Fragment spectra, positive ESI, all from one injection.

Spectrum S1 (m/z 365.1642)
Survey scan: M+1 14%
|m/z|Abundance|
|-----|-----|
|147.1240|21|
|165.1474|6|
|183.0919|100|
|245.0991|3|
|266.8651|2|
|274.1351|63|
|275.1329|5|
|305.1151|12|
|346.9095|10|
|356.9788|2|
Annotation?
Small ions: 147.1240 C5H15N4O+. Formula candidates: C17H25N4O3S+, score 0.13. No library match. RT 732 s. CE 35.

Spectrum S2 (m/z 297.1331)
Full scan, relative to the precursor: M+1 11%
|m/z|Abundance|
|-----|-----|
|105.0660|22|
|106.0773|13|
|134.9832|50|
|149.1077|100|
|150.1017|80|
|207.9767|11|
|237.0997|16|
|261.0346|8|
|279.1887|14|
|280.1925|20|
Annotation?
Small ions: 149.1077 C9H13N2+, 105.0660 C3H9N2O2+. No confident formula. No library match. RT 723 s. CE 35.

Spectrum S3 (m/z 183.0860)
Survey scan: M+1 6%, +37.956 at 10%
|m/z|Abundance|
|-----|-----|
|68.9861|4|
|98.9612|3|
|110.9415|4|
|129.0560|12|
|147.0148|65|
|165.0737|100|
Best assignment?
The ion is C6H15O6+. This scan alone may not settle the call. RT 761 s. CE 35.

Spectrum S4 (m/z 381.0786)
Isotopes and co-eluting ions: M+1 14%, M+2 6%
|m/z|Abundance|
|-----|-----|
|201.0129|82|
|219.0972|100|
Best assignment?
Likely inorganic or metal-containing ion. This scan alone may not settle the call. RT 786 s. CE 35.

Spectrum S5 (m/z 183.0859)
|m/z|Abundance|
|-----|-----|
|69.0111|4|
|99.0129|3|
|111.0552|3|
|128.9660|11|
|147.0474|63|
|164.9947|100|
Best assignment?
Likely siloxane background ion. This scan alone may not settle the call. The spectrum may be mixed. RT 731 s. CE 35.

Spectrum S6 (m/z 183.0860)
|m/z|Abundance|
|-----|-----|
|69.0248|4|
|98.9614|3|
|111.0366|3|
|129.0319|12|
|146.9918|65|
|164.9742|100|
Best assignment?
Likely inorganic or metal-containing ion. This scan alone may not settle the call. The spectrum may be mixed. RT 759 s. CE 35.

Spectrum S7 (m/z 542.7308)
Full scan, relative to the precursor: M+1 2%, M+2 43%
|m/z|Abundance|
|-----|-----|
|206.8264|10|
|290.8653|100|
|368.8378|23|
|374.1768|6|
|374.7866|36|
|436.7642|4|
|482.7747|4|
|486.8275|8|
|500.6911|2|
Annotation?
Likely inorganic or metal-containing ion. RT 683 s. CE 35.

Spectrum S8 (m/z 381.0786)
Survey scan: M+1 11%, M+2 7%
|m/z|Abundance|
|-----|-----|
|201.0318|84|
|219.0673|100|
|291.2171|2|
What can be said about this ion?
Likely inorganic or metal-containing ion. This scan alone may not settle the call. RT 779 s. CE 35.

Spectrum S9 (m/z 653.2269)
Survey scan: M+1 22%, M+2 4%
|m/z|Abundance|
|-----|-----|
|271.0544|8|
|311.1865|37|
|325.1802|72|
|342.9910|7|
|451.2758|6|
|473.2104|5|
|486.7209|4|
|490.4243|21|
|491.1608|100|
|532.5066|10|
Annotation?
Formula candidates: C21H42N4O17P+, score 0.49. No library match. RT 748 s. CE 35.

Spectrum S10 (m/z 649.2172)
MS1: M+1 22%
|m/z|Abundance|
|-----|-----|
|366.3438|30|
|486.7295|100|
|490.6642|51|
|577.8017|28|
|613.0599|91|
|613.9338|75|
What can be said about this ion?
Ion formula probably C24H41O20+. Some main peaks are unassigned, so the spectrum may be mixed. RT 782 s. CE 35.

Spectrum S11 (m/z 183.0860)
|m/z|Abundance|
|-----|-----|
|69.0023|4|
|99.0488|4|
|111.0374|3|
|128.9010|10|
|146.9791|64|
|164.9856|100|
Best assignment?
The ion is C6H15O6+. This scan alone may not settle the call. Some main peaks are unassigned, so the spectrum may be mixed. The spectrum may be mixed. RT 743 s. CE 35.

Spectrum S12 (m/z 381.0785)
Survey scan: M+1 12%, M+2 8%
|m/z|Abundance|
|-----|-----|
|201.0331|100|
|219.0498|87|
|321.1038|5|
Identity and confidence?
Likely inorganic or metal-containing ion. This scan alone may not settle the call. RT 787 s. CE 35.

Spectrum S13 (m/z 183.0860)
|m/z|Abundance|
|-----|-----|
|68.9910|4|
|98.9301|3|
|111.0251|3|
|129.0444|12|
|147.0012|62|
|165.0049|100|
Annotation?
The ion is C6H15O6+. This scan alone may not settle the call. Some main peaks are unassigned, so the spectrum may be mixed. The spectrum may be mixed. RT 741 s. CE 35.

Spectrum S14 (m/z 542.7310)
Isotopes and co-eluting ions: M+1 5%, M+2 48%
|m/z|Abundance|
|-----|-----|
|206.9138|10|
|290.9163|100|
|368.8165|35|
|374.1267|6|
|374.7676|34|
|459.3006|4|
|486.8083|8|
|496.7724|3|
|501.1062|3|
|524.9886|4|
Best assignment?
Likely inorganic or metal-containing ion. RT 684 s. CE 35.

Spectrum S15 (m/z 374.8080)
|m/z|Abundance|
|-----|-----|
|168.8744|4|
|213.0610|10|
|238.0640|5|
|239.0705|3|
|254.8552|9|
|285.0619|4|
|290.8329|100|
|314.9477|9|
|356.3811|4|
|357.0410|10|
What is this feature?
Likely inorganic or metal-containing ion. This scan alone may not settle the call. RT 684 s. CE 35.

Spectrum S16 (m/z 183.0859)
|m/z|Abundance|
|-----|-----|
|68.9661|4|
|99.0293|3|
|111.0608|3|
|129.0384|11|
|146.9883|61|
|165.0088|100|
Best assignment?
The ion is C6H15O6+. This scan alone may not settle the call. Some main peaks are unassigned, so the spectrum may be mixed. The spectrum may be mixed. RT 733 s. CE 35.

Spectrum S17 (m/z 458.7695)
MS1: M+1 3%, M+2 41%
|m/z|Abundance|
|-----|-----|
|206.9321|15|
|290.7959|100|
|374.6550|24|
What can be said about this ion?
Likely inorganic or metal-containing ion. This scan alone may not settle the call. RT 684 s. CE 35.

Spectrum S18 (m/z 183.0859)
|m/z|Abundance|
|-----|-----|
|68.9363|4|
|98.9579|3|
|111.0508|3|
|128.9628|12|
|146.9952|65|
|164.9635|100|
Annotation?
The ion is C6H15O6+. This scan alone may not settle the call. Some main peaks are unassigned, so the spectrum may be mixed. The spectrum may be mixed. RT 735 s. CE 35.

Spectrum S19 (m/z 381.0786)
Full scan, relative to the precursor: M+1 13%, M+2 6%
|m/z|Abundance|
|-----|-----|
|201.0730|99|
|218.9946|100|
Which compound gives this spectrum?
Likely inorganic or metal-containing ion. This scan alone may not settle the call. RT 781 s. CE 35.

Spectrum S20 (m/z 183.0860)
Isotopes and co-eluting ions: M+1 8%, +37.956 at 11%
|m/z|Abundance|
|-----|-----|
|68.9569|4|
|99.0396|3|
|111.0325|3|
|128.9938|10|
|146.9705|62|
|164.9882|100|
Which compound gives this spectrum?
The ion is C6H15O6+. This scan alone may not settle the call. Some main peaks are unassigned, so the spectrum may be mixed. RT 757 s. CE 35.

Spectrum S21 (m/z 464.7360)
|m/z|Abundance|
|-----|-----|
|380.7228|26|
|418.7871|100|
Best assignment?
Likely inorganic or metal-containing ion. RT 687 s. CE 35.

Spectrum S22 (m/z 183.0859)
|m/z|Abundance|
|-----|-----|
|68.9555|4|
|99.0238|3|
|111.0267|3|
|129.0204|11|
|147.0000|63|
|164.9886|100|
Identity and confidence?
Likely siloxane background ion. This scan alone may not settle the call. The spectrum may be mixed. RT 731 s. CE 35.

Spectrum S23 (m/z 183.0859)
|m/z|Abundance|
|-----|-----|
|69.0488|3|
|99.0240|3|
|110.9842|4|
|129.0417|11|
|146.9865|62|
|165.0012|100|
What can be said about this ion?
The ion is C6H15O6+. This scan alone may not settle the call. Some main peaks are unassigned, so the spectrum may be mixed. The spectrum may be mixed. RT 739 s. CE 35.

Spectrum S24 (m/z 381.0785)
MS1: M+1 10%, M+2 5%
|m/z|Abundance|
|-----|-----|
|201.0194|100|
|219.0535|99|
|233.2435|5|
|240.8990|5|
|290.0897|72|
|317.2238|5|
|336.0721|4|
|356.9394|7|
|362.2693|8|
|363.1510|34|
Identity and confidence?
Formula candidates: C13H23N2O5P2S+, score 0.27. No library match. RT 762 s. CE 35.

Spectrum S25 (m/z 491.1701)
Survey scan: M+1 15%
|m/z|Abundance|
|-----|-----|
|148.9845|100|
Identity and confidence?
Formula candidates: C23H32NaO8S+, score 0.26. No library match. RT 727 s. CE 35.

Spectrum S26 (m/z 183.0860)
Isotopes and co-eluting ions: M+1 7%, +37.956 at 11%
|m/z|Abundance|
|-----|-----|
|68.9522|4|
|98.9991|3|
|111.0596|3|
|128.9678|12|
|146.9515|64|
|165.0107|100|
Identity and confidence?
Ion formula probably C6H15O6+. Some main peaks are unassigned, so the spectrum may be mixed. RT 763 s. CE 35.

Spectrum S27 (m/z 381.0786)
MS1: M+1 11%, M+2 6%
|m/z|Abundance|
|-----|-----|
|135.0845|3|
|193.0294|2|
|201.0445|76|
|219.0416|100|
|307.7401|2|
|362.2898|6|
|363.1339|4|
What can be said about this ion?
Formula candidates: C13H23N2O5P2S+, score 0.29. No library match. RT 766 s. CE 35.

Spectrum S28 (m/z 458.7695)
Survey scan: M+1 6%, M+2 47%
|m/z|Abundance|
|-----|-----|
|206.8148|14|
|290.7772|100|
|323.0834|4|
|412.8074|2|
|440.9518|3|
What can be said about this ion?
Likely inorganic or metal-containing ion. RT 686 s. CE 35.

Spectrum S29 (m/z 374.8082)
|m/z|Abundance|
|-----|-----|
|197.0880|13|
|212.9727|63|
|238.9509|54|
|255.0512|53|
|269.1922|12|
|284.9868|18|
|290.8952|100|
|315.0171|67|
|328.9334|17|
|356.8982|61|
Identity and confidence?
Likely inorganic or metal-containing ion. This scan alone may not settle the call. RT 685 s. CE 35.

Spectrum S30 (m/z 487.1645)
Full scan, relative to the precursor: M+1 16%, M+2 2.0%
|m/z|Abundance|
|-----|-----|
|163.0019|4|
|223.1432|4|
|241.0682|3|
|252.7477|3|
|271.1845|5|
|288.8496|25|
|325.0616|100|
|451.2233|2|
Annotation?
Formula candidates: C26H26F3N2O2S+, score 0.47. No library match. RT 775 s. CE 35.

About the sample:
Listed for the study as a whole: Petroselinum crispum, blank sample
MS platform: LTQ-FT (Thermo Fisher Scientific)
Run details: organism: Petroselinum crispum; treatment: cultivation shelf grown, 15N labeled; cultivar: Paramount; tissue: root
Dataset: LC-MS analysis of parsley
